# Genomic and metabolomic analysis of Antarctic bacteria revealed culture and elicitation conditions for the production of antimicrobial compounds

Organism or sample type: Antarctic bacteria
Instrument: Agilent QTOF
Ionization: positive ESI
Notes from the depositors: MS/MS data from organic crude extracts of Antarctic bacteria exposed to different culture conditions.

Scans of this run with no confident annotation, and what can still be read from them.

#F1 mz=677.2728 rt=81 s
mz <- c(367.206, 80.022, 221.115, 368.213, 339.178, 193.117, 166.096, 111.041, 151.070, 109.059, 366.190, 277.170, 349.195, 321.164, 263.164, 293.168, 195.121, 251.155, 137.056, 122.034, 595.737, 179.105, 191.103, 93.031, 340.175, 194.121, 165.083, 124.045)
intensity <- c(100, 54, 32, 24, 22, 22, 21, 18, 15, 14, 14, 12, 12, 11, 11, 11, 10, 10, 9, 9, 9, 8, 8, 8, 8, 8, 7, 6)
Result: Small ions: 80.022 C3H2N3+. Candidate ion formulas, none certain: C29H45N2O16+ (score 0.09, explains 97%). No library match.

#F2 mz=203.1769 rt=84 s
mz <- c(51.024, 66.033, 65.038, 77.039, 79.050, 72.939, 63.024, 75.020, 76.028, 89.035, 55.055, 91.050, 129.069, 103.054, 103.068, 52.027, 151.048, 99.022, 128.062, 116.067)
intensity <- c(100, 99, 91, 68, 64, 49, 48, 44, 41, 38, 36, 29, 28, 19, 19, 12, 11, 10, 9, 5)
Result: Ion formula probably C15H23+. This scan alone may not settle the call. Much of the strong signal is not assigned to this ion.

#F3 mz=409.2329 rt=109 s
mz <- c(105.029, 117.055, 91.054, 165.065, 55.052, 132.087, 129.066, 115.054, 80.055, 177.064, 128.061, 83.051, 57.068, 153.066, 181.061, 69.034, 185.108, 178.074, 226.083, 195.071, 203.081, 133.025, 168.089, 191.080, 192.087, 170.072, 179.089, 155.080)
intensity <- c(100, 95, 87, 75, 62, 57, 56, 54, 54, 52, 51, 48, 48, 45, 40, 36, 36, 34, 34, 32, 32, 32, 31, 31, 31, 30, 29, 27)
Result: Tentatively Medroxyprogesterone acetate, CC(=O)OC1(C(C)=O)CCC2C3CC(C)=C4CC(=O)CCC4(C)C3CCC21C (C24H34O4, [M+Na]+). This ion alone may not settle the call.

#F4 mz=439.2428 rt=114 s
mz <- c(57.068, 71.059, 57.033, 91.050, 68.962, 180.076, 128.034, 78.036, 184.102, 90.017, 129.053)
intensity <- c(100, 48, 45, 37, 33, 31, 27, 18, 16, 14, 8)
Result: Ion formula probably C25H36NaO5+. This ion alone may not settle the call.

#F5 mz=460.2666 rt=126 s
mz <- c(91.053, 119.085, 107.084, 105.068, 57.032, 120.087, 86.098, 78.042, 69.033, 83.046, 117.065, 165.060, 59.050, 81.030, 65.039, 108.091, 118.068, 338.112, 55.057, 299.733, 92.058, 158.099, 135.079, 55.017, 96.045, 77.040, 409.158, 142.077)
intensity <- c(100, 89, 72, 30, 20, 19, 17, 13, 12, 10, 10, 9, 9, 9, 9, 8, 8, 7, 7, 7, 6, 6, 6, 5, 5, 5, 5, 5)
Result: Small ions: 119.085 C9H11+, 65.039 C5H5+, 59.050 C3H7O+, 57.032 C3H5O+, 55.017 C3H3O+. No formula scored well. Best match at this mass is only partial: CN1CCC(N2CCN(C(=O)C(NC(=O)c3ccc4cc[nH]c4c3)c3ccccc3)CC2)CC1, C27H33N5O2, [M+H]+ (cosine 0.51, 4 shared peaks).

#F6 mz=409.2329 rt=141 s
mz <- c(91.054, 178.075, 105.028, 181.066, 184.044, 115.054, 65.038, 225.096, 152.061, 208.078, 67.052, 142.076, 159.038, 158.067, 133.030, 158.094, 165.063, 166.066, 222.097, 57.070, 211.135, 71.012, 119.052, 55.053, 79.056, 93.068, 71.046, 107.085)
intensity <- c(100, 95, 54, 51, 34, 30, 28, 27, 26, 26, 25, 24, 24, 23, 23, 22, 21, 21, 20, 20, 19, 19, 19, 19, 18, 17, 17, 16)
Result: Small ions: 91.054 C7H7+, 71.012 C3H3O2+, 57.070 C4H9+, 55.053 C4H7+. Often a marker: 91.054 (benzyl or tropylium); isomers are possible. No formula scored well. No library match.

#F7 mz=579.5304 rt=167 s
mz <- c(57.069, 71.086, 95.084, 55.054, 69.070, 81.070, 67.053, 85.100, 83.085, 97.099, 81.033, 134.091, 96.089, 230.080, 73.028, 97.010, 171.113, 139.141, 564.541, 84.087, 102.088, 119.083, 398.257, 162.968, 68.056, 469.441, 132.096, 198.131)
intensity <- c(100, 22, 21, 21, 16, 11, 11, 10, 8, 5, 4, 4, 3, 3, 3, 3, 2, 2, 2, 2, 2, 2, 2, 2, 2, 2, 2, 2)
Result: Fragment formulas: 95.084 C7H11+, 71.086 C5H11+, 57.069 C4H9+, 55.054 C4H7+. Ion formula probably C37H71O4+.

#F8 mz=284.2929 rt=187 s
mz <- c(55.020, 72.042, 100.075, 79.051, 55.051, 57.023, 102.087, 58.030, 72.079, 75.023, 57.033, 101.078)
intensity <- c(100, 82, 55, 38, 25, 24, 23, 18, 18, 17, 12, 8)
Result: Ion formula probably C18H38NO+. This scan alone may not settle the call. Much of the strong signal is not assigned to this ion.

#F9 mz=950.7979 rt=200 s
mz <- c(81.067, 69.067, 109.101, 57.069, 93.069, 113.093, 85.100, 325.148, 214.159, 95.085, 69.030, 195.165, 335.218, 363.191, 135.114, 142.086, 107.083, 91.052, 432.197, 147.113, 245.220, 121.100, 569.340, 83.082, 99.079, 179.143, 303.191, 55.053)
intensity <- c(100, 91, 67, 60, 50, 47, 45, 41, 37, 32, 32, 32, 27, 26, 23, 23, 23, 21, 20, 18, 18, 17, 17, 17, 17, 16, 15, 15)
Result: Ion formula probably C57H108NO9+. This ion alone may not settle the call.

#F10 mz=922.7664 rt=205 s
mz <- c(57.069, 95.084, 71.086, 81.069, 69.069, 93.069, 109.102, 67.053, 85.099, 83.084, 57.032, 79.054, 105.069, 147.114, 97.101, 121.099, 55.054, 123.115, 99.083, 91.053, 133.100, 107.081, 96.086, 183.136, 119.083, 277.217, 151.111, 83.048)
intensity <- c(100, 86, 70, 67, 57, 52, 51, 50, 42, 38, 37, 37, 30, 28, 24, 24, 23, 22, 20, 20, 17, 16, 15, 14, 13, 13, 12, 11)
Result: Ion formula probably C55H104NO9+.
